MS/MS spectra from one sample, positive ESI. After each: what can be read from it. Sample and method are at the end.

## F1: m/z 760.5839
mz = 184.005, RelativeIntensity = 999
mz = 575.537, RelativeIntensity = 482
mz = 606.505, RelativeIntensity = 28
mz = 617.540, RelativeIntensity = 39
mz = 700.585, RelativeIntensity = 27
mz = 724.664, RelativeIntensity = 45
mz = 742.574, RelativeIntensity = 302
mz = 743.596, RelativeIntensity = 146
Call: Ion formula C42H83NO8P+; adduct and structure open. A better scan would help confirm this. Much of the strong signal is not assigned to this ion. Retention 1569 s.

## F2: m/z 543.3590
mz = 225.067, RelativeIntensity = 111, label = C11H14O3P+
mz = 281.130, RelativeIntensity = 287, label = C15H22O3P+
mz = 347.177, RelativeIntensity = 90, label = C20H28O3P+
mz = 375.171, RelativeIntensity = 71, label = C21H28O4P+
mz = 431.234, RelativeIntensity = 999, label = C25H36O4P+
mz = 487.296, RelativeIntensity = 935, label = C29H44O4P+
mz = 543.359, RelativeIntensity = 250, label = C33H52O4P+ precursor
Call: C33H52O4P+; most likely C33H51O4P as [M+H]+. No structure assigned. Retention 1574 s.

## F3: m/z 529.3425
mz = 211.052, RelativeIntensity = 42, label = C10H12O3P+
mz = 305.093, RelativeIntensity = 88, label = C16H18O4P+
mz = 361.156, RelativeIntensity = 474, label = C20H26O4P+
mz = 417.218, RelativeIntensity = 999, label = C24H34O4P+
mz = 455.270, RelativeIntensity = 21
mz = 473.281, RelativeIntensity = 124, label = C28H42O4P+
Call: Tentative composition C32H50O4P+. Retention 1578 s.

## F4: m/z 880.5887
mz = 184.024, RelativeIntensity = 390, label = C7H6NO5+
mz = 227.245, RelativeIntensity = 99
mz = 552.494, RelativeIntensity = 94
mz = 570.487, RelativeIntensity = 999
mz = 625.607, RelativeIntensity = 196
mz = 628.490, RelativeIntensity = 58, label = C32H71NO8P+
mz = 651.825, RelativeIntensity = 100
mz = 652.623, RelativeIntensity = 69, label = C41H82NO4+
mz = 821.570, RelativeIntensity = 78
mz = 824.686, RelativeIntensity = 91
mz = 844.716, RelativeIntensity = 95
mz = 845.639, RelativeIntensity = 97
mz = 862.612, RelativeIntensity = 678
mz = 863.699, RelativeIntensity = 208
Call: Tentative composition C45H87NO13P+. Retention 1582 s.

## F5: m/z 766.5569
mz = 184.010, RelativeIntensity = 765
mz = 380.316, RelativeIntensity = 240, label = C23H42NO3+
mz = 493.503, RelativeIntensity = 215
mz = 495.456, RelativeIntensity = 999
mz = 507.500, RelativeIntensity = 120
mz = 509.537, RelativeIntensity = 148
mz = 521.517, RelativeIntensity = 497
mz = 523.538, RelativeIntensity = 376
mz = 549.584, RelativeIntensity = 212
mz = 625.552, RelativeIntensity = 502
mz = 706.576, RelativeIntensity = 114
mz = 748.585, RelativeIntensity = 891
mz = 749.583, RelativeIntensity = 465
mz = 766.552, RelativeIntensity = 154, label = C40H81NO10P+ precursor
Call: Tentative composition C40H81NO10P+. Retention 1584 s.

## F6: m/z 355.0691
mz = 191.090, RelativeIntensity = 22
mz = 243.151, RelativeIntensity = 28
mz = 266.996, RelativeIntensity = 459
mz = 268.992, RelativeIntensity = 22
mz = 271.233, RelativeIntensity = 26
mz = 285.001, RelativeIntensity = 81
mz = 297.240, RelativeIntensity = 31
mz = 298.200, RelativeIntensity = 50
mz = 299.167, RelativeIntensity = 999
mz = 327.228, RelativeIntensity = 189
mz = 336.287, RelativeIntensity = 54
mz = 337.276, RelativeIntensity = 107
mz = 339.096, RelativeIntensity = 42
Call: Likely siloxane background ion. A better scan would help confirm this. Retention 1584 s.

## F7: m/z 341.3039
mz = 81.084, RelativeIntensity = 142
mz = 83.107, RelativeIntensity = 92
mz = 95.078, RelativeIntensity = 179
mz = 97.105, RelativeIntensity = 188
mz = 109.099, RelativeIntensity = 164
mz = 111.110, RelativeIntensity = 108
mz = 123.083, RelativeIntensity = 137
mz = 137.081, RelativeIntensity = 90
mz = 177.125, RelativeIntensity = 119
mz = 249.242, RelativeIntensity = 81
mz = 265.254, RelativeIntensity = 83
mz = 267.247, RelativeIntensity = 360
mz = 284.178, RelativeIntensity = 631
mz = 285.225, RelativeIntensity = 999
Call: Ion formula C21H41O3+; adduct and structure open. A better scan would help confirm this. Much of the strong signal is not assigned to this ion. Retention 1588 s.

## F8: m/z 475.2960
mz = 137.000, RelativeIntensity = 50, label = C3H6O4P+
mz = 155.010, RelativeIntensity = 95
mz = 251.047, RelativeIntensity = 72, label = C12H12O4P+
mz = 269.094, RelativeIntensity = 103, label = C13H18O4P+
mz = 307.109, RelativeIntensity = 473, label = C16H20O4P+
mz = 325.156, RelativeIntensity = 37
mz = 338.223, RelativeIntensity = 59
mz = 339.288, RelativeIntensity = 44
mz = 362.159, RelativeIntensity = 54
mz = 363.171, RelativeIntensity = 999, label = C20H28O4P+
mz = 418.221, RelativeIntensity = 66
mz = 419.232, RelativeIntensity = 691, label = C24H36O4P+
mz = 428.321, RelativeIntensity = 98
mz = 475.292, RelativeIntensity = 67, label = C28H44O4P+ precursor
Call: C28H44O4P+; most likely C28H43O4P as [M+H]+. No structure assigned. Retention 1591 s.
Chance of each structure for C28H43O4P [M+H]+: bis(2,4-ditert-butylphenyl) hydrogen phosphate, CC(C)(C)c1ccc(OP(=O)(O)Oc2ccc(C(C)(C)C)cc2C(C)(C)C)c(C(C)(C)C)c1 0.24; bis(3,5-ditert-butyl-4-hydroxyphenyl)phosphinic acid, CC(C)(C)c1cc(P(=O)(O)c2cc(C(C)(C)C)c(O)c(C(C)(C)C)c2)cc(C(C)(C)C)c1O 0.05; CC(C)(C)c1cc(-c2cc(C(C)(C)C)cc(C(C)(C)C)c2OP(O)O)c(O)c(C(C)(C)C)c1 0.04; bis(3,5-ditert-butylphenyl) hydrogen phosphate, CC(C)(C)c1cc(OP(=O)(O)Oc2cc(C(C)(C)C)cc(C(C)(C)C)c2)cc(C(C)(C)C)c1 0.03; CC(C)(C)c1cc(OPOc2cc(C(C)(C)C)c(O)c(C(C)(C)C)c2)cc(C(C)(C)C)c1O (in silico) 0.03; none of these 0.61

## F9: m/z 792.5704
mz = 184.000, RelativeIntensity = 445, label = C3H7NO6P+
mz = 297.152, RelativeIntensity = 115, label = C22H19N+•
mz = 495.526, RelativeIntensity = 81
mz = 519.393, RelativeIntensity = 77
mz = 521.499, RelativeIntensity = 814
mz = 522.402, RelativeIntensity = 103
mz = 547.507, RelativeIntensity = 165, label = C36H67O3+
mz = 549.501, RelativeIntensity = 211
mz = 605.561, RelativeIntensity = 140, label = C36H78O4P+
mz = 606.598, RelativeIntensity = 193
mz = 607.589, RelativeIntensity = 999
mz = 651.577, RelativeIntensity = 99
mz = 774.545, RelativeIntensity = 661
mz = 775.604, RelativeIntensity = 105
Call: Lipid PS 36:0 (C42H82NO10P, [M+H]+); chains and positions are not fixed. A better scan would help confirm this. Retention 1596 s.

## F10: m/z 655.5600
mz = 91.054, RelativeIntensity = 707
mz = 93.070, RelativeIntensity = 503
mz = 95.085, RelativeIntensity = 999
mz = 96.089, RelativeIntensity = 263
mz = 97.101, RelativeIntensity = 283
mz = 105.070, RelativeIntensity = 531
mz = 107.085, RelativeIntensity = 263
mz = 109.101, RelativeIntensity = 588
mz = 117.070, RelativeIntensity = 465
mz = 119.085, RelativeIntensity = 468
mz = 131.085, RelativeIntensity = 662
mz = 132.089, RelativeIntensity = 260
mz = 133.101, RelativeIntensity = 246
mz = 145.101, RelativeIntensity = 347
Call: Candidate ion formulas, none certain: C38H75N2O6+ 0.35. Small ions: 145.101 C11H13+, 133.101 C10H13+, 131.085 C10H11+, 119.085 C9H11+, 117.070 C9H9+, 109.101 C8H13+, 107.085 C8H11+, 105.070 C8H9+, 97.101 C7H13+, 95.085 C7H11+, 93.070 C7H9+, 91.054 C7H7+. Retention 1598 s.

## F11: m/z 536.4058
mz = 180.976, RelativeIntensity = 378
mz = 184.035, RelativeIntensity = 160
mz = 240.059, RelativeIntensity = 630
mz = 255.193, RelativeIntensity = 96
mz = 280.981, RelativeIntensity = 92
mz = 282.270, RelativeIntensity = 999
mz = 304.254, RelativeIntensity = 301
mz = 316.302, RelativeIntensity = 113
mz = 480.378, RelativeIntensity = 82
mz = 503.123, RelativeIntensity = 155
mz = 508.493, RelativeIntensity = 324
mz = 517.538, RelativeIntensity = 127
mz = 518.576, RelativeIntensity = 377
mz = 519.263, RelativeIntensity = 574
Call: Ion formula C28H59NO6P+; adduct and structure open. A better scan would help confirm this. Retention 1604 s.

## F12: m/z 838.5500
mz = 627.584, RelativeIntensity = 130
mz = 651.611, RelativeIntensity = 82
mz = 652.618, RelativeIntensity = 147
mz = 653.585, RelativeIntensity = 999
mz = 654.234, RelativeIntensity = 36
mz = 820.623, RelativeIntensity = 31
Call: Tentative composition C46H79NO10P+. What was isolated is the M+2 isotope of that ion. Retention 1609 s.

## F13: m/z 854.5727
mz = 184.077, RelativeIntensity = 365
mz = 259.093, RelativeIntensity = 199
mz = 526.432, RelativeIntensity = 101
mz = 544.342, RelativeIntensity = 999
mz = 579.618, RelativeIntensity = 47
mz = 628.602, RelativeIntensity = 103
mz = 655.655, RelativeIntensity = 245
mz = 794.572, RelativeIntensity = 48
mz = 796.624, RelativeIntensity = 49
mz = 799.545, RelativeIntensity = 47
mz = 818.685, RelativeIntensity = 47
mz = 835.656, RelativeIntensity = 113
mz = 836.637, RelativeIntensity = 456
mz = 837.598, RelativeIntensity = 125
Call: Tentative composition C43H85NO13P+. Retention 1609 s.

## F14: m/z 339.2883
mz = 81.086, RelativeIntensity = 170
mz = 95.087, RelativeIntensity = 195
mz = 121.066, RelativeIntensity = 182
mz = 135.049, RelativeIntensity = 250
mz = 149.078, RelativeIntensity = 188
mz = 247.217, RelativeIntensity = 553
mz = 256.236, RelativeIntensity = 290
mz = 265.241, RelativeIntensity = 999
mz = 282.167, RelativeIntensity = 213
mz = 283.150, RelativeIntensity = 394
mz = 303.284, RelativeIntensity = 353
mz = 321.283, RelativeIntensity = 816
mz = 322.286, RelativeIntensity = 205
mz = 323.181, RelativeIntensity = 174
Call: Tentative composition C21H39O3+. A better scan would help confirm this. Much of the strong signal is not assigned to this ion. Retention 1611 s.

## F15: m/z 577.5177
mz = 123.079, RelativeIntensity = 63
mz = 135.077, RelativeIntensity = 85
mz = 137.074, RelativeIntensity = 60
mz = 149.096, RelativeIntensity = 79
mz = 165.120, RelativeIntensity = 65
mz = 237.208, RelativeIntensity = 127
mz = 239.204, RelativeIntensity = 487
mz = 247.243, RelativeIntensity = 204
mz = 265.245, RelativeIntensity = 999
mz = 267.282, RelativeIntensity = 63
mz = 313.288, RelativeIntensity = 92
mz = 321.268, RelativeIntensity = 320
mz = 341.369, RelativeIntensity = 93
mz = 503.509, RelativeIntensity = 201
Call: Ion formula C37H69O4+; adduct and structure open. A better scan would help confirm this. Much of the strong signal is not assigned to this ion. Retention 1619 s.

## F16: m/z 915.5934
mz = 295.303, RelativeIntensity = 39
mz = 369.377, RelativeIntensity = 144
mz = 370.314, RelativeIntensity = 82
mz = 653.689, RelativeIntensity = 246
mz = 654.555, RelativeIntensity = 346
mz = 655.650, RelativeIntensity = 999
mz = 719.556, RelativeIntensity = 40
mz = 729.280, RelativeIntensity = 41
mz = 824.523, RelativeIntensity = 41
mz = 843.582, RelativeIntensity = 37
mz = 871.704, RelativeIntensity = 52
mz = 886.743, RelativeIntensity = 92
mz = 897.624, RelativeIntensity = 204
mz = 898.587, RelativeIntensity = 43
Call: Tentative composition C49H88O13P+. A better scan would help confirm this. Much of the strong signal is not assigned to this ion. Retention 1619 s.

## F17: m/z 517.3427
mz = 147.116, RelativeIntensity = 60, label = C11H15+
mz = 199.051, RelativeIntensity = 58, label = C9H12O3P+
mz = 215.083, RelativeIntensity = 33
mz = 235.051, RelativeIntensity = 208, label = C12H12O3P+
mz = 255.114, RelativeIntensity = 56, label = C13H20O3P+
mz = 291.114, RelativeIntensity = 846, label = C16H20O3P+
mz = 329.166, RelativeIntensity = 74
mz = 331.145, RelativeIntensity = 76, label = C19H24O3P+
mz = 347.176, RelativeIntensity = 999, label = C20H28O3P+
mz = 385.228, RelativeIntensity = 163
mz = 387.207, RelativeIntensity = 134, label = C23H32O3P+
mz = 403.238, RelativeIntensity = 58, label = C24H36O3P+
mz = 405.217, RelativeIntensity = 80, label = C23H34O4P+
mz = 441.291, RelativeIntensity = 168
Call: Tentative composition C31H50O4P+. Retention 1620 s.

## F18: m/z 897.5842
mz = 188.028, RelativeIntensity = 39
mz = 203.055, RelativeIntensity = 97, label = C8H11O6+
mz = 259.108, RelativeIntensity = 999, label = C12H20O4P+
mz = 637.522, RelativeIntensity = 45, label = C35H73O9+
mz = 639.451, RelativeIntensity = 108
mz = 679.452, RelativeIntensity = 50, label = C35H68O10P+
Call: Tentative composition C49H86O12P+. Another ion of the same compound would help confirm this. Retention 1622 s.

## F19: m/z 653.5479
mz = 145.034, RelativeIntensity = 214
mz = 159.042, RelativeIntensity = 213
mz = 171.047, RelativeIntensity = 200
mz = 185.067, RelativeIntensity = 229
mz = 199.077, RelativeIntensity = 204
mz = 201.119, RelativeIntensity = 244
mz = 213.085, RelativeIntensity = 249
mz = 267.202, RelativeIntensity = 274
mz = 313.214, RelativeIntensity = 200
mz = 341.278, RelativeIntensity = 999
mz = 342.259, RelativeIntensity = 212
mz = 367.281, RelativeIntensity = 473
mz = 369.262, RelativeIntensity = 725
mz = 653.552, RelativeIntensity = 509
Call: Ion formula C43H73O4+; adduct and structure open. A better scan would help confirm this. Much of the strong signal is not assigned to this ion. Retention 1624 s.

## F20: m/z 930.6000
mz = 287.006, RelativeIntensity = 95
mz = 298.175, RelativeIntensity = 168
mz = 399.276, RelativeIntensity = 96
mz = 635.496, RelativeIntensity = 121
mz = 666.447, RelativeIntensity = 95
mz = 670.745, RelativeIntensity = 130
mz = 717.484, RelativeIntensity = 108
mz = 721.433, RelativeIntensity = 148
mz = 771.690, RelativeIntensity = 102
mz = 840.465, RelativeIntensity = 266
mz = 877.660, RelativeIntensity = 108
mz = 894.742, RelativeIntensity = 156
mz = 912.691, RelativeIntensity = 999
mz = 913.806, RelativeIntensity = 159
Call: Tentative composition C49H89NO13P+. A better scan would help confirm this. Much of the strong signal is not assigned to this ion. Retention 1624 s.

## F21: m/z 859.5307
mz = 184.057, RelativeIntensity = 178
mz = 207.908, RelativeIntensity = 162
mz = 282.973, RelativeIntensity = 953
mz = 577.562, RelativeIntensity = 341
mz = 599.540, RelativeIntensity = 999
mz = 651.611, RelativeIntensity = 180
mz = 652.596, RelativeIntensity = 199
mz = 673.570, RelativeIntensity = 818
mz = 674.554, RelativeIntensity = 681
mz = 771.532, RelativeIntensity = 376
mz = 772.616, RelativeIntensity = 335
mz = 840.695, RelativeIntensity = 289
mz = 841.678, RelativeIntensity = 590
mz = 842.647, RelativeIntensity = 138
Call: Tentative composition C43H81NaO13P+. A better scan would help confirm this. Retention 1627 s.

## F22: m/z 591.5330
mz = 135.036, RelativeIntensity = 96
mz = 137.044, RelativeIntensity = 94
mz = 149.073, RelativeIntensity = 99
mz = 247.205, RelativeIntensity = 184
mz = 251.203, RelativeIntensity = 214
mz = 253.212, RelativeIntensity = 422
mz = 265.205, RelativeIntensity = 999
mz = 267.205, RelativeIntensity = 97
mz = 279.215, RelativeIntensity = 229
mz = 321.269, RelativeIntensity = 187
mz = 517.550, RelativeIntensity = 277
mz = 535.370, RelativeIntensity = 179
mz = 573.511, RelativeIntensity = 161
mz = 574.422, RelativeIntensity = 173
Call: Tentative composition C38H71O4+. A better scan would help confirm this. Much of the strong signal is not assigned to this ion. Retention 1629 s.

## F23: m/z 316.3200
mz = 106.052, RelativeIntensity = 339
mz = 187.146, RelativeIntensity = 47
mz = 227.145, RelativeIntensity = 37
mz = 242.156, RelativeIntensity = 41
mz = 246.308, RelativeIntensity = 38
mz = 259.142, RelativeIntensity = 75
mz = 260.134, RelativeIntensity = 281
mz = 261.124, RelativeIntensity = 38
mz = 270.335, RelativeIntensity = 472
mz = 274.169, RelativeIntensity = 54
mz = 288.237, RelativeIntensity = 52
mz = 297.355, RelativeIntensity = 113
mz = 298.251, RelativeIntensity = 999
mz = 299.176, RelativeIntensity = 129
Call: Tentative composition C19H42NO2+. Much of the strong signal is not assigned to this ion. Retention 1630 s.

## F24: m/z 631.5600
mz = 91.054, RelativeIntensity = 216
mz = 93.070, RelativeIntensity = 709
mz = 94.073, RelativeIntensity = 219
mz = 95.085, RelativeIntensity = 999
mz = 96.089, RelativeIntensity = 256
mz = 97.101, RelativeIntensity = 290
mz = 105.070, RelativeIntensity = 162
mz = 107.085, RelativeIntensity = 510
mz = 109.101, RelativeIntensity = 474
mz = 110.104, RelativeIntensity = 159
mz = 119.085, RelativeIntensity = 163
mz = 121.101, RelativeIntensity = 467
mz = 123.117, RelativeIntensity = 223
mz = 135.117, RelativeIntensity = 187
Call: Candidate ion formulas, none certain: C36H75N2O6+ 0.84. The first would be C36H71NO6 as [M+NH4]+. Under C36H75N2O6+: assigned ions: 135.117 C10H15+, 123.117 C9H15+, 121.101 C9H13+, 119.085 C9H11+, 109.101 C8H13+, 107.085 C8H11+, 105.070 C8H9+, 97.101 C7H13+, 95.085 C7H11+, 93.070 C7H9+, 91.054 C7H7+. Retention 1635 s.

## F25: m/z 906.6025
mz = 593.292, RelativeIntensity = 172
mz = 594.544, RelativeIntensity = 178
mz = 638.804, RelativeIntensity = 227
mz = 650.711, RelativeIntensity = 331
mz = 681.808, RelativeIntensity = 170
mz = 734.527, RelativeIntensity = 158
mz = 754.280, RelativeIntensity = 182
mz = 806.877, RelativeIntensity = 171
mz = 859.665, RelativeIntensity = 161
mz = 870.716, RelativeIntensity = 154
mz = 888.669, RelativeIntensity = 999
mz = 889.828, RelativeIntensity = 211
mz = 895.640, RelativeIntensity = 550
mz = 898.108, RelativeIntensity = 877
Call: Tentative composition C47H89NO13P+. Another ion of the same compound would help confirm this. Much of the strong signal is not assigned to this ion. Retention 1640 s.

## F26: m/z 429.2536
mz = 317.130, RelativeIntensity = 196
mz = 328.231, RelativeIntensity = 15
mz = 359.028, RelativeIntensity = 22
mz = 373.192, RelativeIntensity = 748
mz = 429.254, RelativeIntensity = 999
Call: Candidate ion formulas, none certain: C26H38O3P+ 0.20. Losses from the precursor: C4H8 to 373.192. Retention 1643 s.

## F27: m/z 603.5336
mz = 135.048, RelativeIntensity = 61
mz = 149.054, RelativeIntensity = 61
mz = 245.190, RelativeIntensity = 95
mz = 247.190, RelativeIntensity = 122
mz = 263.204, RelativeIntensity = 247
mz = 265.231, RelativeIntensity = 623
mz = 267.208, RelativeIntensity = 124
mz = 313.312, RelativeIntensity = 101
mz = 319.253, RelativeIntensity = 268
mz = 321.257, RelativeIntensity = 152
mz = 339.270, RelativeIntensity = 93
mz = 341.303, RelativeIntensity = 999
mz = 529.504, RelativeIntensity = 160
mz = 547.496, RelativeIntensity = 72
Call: Tentative composition C39H71O4+. Retention 1645 s.

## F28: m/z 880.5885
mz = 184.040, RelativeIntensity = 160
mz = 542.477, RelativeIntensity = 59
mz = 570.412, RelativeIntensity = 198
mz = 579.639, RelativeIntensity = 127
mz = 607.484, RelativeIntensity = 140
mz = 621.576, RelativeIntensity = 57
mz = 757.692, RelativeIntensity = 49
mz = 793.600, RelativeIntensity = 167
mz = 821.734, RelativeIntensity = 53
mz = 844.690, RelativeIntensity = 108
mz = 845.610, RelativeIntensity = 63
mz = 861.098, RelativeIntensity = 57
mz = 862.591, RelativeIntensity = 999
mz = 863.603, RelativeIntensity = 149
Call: Tentative composition C45H87NO13P+. Retention 1647 s.

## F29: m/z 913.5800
mz = 282.947, RelativeIntensity = 212
mz = 283.958, RelativeIntensity = 59
mz = 284.955, RelativeIntensity = 44
mz = 341.304, RelativeIntensity = 34
mz = 369.221, RelativeIntensity = 95, label = C27H29O+
mz = 630.651, RelativeIntensity = 36
mz = 631.588, RelativeIntensity = 103
mz = 651.610, RelativeIntensity = 84, label = C45H79O2+
mz = 652.574, RelativeIntensity = 136, label = C42H77NaO3+•
mz = 653.569, RelativeIntensity = 999
mz = 671.607, RelativeIntensity = 44
mz = 857.571, RelativeIntensity = 57
mz = 895.606, RelativeIntensity = 42
mz = 913.570, RelativeIntensity = 87, label = C47H87NaO13P+ precursor
Call: C47H87NaO13P+; most likely C47H87O13P as [M+Na]+. No structure assigned. A better scan would help confirm this. Retention 1649 s.

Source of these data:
Source: Homo sapiens
Acquired on: LTQ Orbitrap Velos
Preparation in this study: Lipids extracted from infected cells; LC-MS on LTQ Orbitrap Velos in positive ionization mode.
Run details: time: 60 h post-infection; method: lipidomics, positive ionization, LTQ Orbitrap Velos; material: cells; treatment: mock infection; strain: 2B4; dose: MOI 5
Data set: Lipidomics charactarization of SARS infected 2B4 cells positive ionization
